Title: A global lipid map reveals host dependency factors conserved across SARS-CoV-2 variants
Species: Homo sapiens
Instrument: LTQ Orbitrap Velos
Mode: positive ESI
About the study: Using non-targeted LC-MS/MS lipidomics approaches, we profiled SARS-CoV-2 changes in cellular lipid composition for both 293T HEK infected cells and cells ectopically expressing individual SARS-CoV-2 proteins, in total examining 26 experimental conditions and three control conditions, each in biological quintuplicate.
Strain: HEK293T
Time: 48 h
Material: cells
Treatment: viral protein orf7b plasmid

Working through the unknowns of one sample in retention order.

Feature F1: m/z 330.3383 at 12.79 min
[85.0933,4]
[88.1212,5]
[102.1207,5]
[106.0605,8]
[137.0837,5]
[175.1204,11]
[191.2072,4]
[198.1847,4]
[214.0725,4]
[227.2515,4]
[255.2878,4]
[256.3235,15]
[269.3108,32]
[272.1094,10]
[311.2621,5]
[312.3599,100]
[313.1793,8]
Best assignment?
Ion formula probably C20H44NO2+. Some main peaks are unassigned, so the spectrum may be mixed.

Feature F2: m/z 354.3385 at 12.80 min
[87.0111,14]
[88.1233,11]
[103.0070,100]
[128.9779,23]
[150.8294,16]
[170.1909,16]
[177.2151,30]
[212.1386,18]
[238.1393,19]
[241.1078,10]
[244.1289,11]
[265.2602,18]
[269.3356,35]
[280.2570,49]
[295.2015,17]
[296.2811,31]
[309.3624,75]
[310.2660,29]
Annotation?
Ion formula probably C22H44NO2+. A better scan would help confirm this. Some main peaks are unassigned, so the spectrum may be mixed.

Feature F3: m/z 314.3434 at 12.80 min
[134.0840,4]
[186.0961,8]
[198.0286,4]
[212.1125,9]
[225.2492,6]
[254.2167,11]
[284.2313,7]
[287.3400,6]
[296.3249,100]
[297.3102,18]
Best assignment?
Ion formula probably C20H44NO+. Possibly formed in the source. Some main peaks are unassigned, so the spectrum may be mixed.

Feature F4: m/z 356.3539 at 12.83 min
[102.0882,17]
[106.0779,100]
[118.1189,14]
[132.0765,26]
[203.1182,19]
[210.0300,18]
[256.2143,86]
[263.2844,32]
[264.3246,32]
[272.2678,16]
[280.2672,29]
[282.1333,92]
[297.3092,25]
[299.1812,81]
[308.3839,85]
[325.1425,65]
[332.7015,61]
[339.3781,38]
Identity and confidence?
Ion formula probably C22H46NO2+.

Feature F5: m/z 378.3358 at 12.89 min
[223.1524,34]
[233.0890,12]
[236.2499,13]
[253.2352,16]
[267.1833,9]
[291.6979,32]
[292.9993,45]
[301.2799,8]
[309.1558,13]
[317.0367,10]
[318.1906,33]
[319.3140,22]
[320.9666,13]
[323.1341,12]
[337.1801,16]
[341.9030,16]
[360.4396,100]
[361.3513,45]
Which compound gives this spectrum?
Ion formula C22H45NNaO2+; adduct and structure open. Another ion of the same compound would help confirm this. Some main peaks are unassigned, so the spectrum may be mixed.

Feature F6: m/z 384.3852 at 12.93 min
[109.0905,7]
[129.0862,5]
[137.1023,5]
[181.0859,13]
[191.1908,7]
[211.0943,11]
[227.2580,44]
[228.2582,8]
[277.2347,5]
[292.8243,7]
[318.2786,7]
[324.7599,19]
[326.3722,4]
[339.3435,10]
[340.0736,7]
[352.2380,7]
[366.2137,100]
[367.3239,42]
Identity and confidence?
Ion formula probably C24H50NO2+. Some main peaks are unassigned, so the spectrum may be mixed.

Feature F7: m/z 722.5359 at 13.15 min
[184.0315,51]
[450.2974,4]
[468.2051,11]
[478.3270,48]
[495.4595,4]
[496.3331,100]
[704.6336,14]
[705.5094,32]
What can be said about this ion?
Ion formula probably C38H77NO9P+. A better scan would help confirm this.

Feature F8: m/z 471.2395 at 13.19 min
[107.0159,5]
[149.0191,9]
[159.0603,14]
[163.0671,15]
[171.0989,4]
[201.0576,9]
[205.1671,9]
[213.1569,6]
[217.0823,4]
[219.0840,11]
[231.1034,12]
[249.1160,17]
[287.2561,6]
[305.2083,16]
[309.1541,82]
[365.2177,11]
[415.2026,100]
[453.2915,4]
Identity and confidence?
Ion formula C27H35O7+; adduct and structure open. A better scan would help confirm this. Some main peaks are unassigned, so the spectrum may be mixed.
